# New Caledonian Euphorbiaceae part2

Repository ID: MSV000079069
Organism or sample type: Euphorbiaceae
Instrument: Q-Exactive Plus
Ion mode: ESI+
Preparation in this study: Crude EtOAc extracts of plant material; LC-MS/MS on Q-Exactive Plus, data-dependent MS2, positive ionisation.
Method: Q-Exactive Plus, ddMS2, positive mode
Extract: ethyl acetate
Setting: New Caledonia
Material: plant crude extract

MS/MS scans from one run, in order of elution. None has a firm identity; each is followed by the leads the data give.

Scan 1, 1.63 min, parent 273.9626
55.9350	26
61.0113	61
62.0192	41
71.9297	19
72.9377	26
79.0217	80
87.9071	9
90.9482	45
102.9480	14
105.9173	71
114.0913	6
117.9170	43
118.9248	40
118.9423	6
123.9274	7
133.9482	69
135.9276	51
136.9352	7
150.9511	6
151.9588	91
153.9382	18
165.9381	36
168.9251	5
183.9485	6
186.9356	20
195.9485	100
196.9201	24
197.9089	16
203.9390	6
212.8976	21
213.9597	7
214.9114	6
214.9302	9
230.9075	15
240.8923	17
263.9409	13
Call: Reads as inorganic or metal-containing ion.

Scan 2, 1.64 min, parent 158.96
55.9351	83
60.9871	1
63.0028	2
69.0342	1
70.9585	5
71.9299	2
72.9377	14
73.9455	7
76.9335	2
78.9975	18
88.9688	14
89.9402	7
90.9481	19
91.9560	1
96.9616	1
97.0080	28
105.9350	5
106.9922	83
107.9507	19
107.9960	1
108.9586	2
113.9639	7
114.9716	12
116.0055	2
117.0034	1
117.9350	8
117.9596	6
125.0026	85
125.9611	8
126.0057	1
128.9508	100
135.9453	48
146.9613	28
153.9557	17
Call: Reads as inorganic or metal-containing ion.

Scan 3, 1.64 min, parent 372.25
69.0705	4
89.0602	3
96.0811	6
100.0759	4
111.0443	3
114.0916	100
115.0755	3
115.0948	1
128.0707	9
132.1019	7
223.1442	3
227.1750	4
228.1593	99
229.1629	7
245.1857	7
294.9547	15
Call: Fragments with one fitting formula: 96.0811 C6H10N+. No formula scored well. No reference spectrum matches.

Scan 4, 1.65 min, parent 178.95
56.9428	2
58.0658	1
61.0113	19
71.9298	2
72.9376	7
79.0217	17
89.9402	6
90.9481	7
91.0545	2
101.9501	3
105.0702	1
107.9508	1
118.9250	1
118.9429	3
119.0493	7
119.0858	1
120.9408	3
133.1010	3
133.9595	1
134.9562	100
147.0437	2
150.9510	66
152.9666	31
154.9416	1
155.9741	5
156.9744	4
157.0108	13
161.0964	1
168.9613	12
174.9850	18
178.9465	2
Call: Reads as inorganic or metal-containing ion.

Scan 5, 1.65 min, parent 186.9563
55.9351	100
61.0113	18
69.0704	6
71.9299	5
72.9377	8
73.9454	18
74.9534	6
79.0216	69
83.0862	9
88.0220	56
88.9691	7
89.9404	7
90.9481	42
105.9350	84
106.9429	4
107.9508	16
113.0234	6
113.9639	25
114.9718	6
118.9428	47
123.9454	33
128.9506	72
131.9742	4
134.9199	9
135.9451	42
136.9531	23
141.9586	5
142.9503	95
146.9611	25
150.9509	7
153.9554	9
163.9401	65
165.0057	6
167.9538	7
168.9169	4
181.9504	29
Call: Reads as inorganic or metal-containing ion.

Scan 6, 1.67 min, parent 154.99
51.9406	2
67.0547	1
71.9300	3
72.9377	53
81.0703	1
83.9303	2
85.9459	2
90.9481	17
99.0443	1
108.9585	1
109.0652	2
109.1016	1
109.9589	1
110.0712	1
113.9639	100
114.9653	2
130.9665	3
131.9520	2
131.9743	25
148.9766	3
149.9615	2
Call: Reads as inorganic or metal-containing ion.

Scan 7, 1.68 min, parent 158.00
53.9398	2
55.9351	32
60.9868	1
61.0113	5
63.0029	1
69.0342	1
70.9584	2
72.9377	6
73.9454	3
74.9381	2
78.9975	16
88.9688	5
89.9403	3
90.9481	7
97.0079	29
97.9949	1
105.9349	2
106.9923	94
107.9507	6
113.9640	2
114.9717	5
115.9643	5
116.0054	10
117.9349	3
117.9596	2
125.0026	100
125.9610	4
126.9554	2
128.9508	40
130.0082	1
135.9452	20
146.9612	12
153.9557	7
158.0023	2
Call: Reads as inorganic or metal-containing ion.

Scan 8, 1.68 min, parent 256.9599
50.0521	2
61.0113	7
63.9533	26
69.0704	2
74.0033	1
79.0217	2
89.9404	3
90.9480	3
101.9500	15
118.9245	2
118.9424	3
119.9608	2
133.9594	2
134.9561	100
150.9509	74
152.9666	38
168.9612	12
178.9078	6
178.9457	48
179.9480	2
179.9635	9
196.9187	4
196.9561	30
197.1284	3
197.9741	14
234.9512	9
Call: Reads as inorganic or metal-containing ion.

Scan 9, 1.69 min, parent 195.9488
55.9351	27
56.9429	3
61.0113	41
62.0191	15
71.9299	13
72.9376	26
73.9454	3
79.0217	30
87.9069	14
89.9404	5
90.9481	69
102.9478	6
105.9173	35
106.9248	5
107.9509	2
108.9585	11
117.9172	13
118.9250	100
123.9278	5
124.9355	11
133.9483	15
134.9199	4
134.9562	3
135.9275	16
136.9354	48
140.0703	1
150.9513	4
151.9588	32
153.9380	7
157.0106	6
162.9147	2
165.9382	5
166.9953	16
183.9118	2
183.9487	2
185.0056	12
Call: Reads as inorganic or metal-containing ion.

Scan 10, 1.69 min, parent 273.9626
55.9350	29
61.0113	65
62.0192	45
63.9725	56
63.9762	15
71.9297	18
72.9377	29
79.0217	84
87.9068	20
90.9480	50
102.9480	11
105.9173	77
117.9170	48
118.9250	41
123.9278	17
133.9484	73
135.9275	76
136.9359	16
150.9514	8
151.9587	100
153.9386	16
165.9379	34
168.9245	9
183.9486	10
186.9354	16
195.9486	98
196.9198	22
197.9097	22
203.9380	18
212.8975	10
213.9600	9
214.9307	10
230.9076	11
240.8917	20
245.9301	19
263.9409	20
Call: Reads as inorganic or metal-containing ion.

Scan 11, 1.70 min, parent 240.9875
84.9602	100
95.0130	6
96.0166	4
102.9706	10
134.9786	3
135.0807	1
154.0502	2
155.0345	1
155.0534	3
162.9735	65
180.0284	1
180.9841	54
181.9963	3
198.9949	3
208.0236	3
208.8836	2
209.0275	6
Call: Reads as inorganic or metal-containing ion.

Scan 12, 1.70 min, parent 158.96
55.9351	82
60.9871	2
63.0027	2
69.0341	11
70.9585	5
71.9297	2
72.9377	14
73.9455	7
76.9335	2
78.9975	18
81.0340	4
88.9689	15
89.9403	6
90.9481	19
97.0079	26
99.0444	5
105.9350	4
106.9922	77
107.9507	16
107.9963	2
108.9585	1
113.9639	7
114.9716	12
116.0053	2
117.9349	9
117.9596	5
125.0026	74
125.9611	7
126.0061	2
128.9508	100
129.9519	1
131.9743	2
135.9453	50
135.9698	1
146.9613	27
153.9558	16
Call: Reads as inorganic or metal-containing ion.

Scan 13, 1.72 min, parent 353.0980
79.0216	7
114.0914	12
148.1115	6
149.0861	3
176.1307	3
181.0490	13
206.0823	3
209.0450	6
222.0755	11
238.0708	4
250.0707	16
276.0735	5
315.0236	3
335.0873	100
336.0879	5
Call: No formula scored well. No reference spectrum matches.

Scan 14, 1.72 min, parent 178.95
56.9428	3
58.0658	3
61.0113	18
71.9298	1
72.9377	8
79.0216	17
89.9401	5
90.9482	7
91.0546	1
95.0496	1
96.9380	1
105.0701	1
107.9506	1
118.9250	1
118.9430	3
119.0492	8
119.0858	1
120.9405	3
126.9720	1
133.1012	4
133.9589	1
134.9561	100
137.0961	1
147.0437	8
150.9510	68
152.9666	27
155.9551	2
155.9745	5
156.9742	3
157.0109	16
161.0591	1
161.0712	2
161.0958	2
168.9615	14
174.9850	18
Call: Reads as inorganic or metal-containing ion.

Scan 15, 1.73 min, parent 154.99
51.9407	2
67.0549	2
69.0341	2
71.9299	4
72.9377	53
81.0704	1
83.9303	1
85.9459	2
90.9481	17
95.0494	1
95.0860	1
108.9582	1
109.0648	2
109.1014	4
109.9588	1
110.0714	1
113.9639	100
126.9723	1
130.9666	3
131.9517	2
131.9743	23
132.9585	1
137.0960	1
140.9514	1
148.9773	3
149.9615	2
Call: Reads as inorganic or metal-containing ion.

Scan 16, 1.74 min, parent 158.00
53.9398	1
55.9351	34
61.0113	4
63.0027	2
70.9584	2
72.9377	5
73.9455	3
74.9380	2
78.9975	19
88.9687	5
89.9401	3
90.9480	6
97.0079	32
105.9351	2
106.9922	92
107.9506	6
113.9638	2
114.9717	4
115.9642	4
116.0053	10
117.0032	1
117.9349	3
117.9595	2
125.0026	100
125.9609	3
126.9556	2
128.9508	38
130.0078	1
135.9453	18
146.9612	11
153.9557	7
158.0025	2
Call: Reads as inorganic or metal-containing ion.
